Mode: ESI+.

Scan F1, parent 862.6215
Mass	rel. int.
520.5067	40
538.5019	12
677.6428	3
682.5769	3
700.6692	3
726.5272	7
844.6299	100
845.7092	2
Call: Best ion formula, uncertain: C46H88NO13+. A better scan would help confirm this. Some main peaks are unassigned, so the spectrum may be mixed. Elutes at 33.5 min.

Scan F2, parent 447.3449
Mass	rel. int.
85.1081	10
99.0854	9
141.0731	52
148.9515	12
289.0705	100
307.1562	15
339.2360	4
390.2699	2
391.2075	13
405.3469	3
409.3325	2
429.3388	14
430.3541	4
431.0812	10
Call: Best ion formula, uncertain: C28H47O4+. A better scan would help confirm this. Some main peaks are unassigned, so the spectrum may be mixed. Elutes at 33.3 min.

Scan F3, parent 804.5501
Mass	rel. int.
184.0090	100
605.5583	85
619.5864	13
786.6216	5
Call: Best ion formula, uncertain: C46H79NO8P+. A better scan would help confirm this. Elutes at 33.1 min.

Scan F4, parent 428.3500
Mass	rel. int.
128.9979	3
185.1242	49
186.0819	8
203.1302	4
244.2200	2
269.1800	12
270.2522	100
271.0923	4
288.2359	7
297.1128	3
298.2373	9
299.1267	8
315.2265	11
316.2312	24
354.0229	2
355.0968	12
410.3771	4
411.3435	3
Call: Best ion formula, uncertain: C28H46NO2+. A better scan would help confirm this. Some main peaks are unassigned, so the spectrum may be mixed. Elutes at 32.6 min.

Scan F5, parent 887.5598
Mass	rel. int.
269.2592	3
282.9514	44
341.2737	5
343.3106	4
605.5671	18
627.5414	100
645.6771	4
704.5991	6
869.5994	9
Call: Likely formula C45H85O13P ([M+Na]+, ion C45H85NaO13P+). Likely class: Glycerophospholipids. A better scan would help confirm this. Elutes at 33.3 min.
Peak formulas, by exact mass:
- 605.5671: C43H73O+
- 627.5414: C36H77NaO4P+

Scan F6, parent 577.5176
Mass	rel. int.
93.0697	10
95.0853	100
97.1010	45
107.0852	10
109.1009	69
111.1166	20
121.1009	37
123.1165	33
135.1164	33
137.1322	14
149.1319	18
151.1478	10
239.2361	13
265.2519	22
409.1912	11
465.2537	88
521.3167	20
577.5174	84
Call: Likely formula C37H70O5 ([M+H-H2O]+, ion C37H69O4+). Elutes at 33.1 min.
Peak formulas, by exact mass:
- 93.0697: C7H9+
- 95.0853: C7H11+
- 97.1010: C7H13+
- 107.0852: C8H11+
- 109.1009: C8H13+
- 111.1166: C8H15+
- 121.1009: C9H13+
- 123.1165: C9H15+
- 135.1164: C10H15+
- 137.1322: C10H17+
- 149.1319: C11H17+
- 151.1478: C11H19+
- 239.2361: C16H31O+
- 265.2519: C18H33O+
- 577.5174: C37H69O4+ precursor

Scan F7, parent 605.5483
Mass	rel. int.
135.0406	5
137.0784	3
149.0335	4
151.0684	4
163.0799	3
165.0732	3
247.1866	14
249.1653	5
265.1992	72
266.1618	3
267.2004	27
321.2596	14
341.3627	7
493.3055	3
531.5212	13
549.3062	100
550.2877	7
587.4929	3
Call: Composition C39H73O4+; not identified further. A better scan would help confirm this. Some main peaks are unassigned, so the spectrum may be mixed. Elutes at 33.5 min.

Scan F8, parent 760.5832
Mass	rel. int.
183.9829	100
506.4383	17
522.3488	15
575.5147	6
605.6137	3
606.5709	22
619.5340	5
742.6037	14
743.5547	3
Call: Composition C42H83NO8P+; not identified further. A better scan would help confirm this. Some main peaks are unassigned, so the spectrum may be mixed. Elutes at 33.7 min.

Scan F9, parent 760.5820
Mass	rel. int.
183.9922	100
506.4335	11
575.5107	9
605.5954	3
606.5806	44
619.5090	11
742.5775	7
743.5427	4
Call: Likely formula C42H82NO8P ([M+H]+, ion C42H83NO8P+). Elutes at 32.6 min.
Peak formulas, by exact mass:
- 183.9922: C7H5O4P+•
- 506.4335: C28H61NO4P+
- 606.5806: C39H76NO3+

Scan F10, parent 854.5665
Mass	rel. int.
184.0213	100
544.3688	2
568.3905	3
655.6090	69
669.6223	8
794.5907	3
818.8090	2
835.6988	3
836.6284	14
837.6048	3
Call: Best ion formula, uncertain: C50H81NO8P+. A better scan would help confirm this. Elutes at 32.8 min.

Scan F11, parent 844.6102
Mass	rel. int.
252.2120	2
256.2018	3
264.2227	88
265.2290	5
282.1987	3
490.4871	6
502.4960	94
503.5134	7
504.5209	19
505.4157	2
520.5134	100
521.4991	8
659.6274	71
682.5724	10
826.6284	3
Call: Composition C46H86NO12+; not identified further. A better scan would help confirm this. Elutes at 33.5 min.

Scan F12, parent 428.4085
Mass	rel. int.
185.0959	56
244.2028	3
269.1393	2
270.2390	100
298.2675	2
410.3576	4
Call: Best ion formula, uncertain: C26H54NO3+. A better scan would help confirm this. Elutes at 33.7 min.

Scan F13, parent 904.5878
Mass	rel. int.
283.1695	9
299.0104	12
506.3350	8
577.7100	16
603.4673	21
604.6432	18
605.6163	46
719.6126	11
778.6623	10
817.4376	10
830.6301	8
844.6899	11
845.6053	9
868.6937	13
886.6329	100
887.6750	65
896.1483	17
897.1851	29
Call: Best ion formula, uncertain: C47H87NO13P+. Some main peaks are unassigned, so the spectrum may be mixed. Elutes at 33.1 min.

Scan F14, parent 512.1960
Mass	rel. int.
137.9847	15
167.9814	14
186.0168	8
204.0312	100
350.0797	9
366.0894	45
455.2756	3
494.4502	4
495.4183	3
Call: Composition C20H34NO14+; not identified further. A better scan would help confirm this. Some main peaks are unassigned, so the spectrum may be mixed. Elutes at 33.5 min.

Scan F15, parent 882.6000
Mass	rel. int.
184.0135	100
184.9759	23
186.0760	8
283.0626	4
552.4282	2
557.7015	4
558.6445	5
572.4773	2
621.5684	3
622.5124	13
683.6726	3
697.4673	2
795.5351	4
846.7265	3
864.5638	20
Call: Best ion formula, uncertain: C52H85NO8P+. A better scan would help confirm this. Elutes at 33.6 min.
Peak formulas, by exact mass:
- 186.0760: C8H12NO4+
- 864.5638: C52H81O8P+•

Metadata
Sample origin: Homo sapiens
Acquired on: LTQ Orbitrap Velos
Preparation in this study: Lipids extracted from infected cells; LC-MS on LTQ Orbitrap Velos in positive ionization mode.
Dose: MOI 5
Material: cells
Strain: 2B4
Time: 36 h post-infection
Treatment: icSARS-CoV infection
Method: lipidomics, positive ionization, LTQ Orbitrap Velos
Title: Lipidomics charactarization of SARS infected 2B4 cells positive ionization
Tags: proteomics
Repository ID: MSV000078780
